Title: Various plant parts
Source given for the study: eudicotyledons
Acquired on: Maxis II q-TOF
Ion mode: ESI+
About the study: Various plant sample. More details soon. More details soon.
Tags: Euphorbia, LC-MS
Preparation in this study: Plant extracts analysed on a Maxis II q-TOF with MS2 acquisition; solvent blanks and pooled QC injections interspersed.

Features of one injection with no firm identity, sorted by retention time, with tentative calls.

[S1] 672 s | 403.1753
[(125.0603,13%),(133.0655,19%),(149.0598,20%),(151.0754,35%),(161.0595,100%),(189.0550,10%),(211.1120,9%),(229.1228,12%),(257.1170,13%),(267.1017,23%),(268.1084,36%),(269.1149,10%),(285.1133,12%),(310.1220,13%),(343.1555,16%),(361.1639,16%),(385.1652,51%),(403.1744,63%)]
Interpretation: C22H27O7+; most likely C22H26O7 as [M+H]+. No structure assigned.
Peaks: m/z 125.0603 C7H9O2+ | m/z 133.0655 C9H9O+ | m/z 149.0598 C9H9O2+ | m/z 151.0754 C9H11O2+ | m/z 161.0595 C10H9O2+ | m/z 189.0550 C11H9O3+ | m/z 211.1120 C15H15O+ (loss of C7H12O6) | m/z 229.1228 C15H17O2+ (loss of C7H10O5) | m/z 257.1170 C16H17O3+ (loss of C6H10O4) | m/z 267.1017 C17H15O3+ (loss of C5H12O4) | m/z 285.1133 C17H17O4+ (loss of C5H10O3) | m/z 310.1220 C19H18O4+• | m/z 343.1555 C20H23O5+ (loss of C2H4O2) | m/z 361.1639 C20H25O6+ (loss of C2H2O) | m/z 385.1652 C22H25O6+ (loss of H2O) | m/z 403.1744 precursor

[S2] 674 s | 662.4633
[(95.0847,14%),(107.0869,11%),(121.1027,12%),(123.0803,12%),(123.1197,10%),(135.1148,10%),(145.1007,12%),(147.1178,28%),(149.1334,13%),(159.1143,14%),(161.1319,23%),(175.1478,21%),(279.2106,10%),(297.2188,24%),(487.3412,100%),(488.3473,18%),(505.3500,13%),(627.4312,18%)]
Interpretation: Ion formula probably C38H64NO8+.
Peaks: m/z 107.0869 C8H11+ | m/z 123.0803 C8H11O+ | m/z 145.1007 C11H13+ | m/z 279.2106 C21H27+ | m/z 487.3412 C30H47O5+ (loss of C8H17NO3) | m/z 627.4312 C38H59O7+ (loss of H2O + NH3)

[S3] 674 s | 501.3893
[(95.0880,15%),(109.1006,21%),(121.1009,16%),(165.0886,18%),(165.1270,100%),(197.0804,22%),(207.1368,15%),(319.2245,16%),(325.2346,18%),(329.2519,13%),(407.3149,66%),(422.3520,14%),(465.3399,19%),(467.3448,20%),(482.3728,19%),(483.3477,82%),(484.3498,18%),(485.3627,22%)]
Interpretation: Unknown.

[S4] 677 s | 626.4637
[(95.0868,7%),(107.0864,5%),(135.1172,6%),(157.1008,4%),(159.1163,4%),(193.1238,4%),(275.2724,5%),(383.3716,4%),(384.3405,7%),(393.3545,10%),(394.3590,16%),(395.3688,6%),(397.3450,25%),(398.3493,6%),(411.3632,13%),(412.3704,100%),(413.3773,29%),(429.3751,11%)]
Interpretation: C35H64NO8+; most likely C35H60O8 as [M+NH4]+. No structure assigned. A better scan would help confirm this.
Peaks: m/z 95.0868 C7H11+ | m/z 107.0864 C8H11+ | m/z 157.1008 C12H13+ | m/z 193.1238 C12H17O2+ | m/z 412.3704 C29H48O+• | m/z 413.3773 C29H49O+ | m/z 429.3751 C29H49O2+ (loss of C6H15NO6)

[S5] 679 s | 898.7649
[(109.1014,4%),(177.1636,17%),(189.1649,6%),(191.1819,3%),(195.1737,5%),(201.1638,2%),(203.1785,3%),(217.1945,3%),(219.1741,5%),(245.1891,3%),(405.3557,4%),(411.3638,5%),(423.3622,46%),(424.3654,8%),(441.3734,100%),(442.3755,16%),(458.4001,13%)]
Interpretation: Ion formula probably C60H100NO4+. Another ion of the same compound would help confirm this.
Peaks: m/z 109.1014 C8H13+ | m/z 177.1636 C13H21+ | m/z 189.1649 C14H21+ | m/z 219.1741 C15H23O+ | m/z 411.3638 C29H47O+ | m/z 423.3622 C30H47O+ | m/z 441.3734 C30H49O2+ | m/z 458.4001 C30H52NO2+

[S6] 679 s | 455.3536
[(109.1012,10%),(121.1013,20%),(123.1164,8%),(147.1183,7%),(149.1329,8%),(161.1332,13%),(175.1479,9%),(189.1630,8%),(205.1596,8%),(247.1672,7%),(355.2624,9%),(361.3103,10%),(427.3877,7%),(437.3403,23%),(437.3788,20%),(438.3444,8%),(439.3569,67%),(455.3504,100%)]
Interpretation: Ion formula C30H47O3+; adduct and structure open.
Peaks: m/z 109.1012 C8H13+ | m/z 205.1596 C14H21O+ | m/z 355.2624 C24H35O2+ (loss of C6H12O) | m/z 361.3103 C24H41O2+ (loss of C6H6O) | m/z 437.3403 C30H45O2+ (loss of H2O) | m/z 455.3504 precursor

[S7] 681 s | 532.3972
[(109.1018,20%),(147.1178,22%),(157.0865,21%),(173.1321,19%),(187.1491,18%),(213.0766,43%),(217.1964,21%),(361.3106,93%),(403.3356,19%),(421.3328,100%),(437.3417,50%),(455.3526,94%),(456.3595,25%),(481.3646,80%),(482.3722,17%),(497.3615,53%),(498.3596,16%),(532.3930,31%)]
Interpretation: Neutral losses: H2O + NH3 to 497.3615. Small ions: 109.1018 C8H13+.

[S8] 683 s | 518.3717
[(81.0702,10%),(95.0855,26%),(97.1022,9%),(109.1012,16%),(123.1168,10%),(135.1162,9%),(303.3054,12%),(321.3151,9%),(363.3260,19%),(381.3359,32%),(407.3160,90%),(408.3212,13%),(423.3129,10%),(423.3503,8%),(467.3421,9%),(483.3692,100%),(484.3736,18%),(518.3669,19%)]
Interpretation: Small ions: 109.1012 C8H13+, 97.1022 C7H13+, 95.0855 C7H11+, 81.0702 C6H9+.
